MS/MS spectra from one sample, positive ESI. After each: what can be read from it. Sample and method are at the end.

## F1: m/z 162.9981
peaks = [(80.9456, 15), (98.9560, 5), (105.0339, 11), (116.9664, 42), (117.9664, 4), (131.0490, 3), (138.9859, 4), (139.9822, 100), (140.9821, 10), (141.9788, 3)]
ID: Likely inorganic or metal-containing ion. It comes off at 8.6 min.

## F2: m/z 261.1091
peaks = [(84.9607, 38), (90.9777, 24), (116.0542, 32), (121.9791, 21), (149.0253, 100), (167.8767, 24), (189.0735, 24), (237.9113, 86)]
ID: Likely inorganic or metal-containing ion. A better scan would help confirm this. It comes off at 8.6 min.

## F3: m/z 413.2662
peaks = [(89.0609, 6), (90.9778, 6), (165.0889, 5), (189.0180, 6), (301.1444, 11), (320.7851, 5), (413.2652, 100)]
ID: Ion formula C24H38NaO4+; adduct and structure open. It comes off at 8.6 min.

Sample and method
Source: Homo sapiens
MS platform: Q Exactive
Material: skin swab
Data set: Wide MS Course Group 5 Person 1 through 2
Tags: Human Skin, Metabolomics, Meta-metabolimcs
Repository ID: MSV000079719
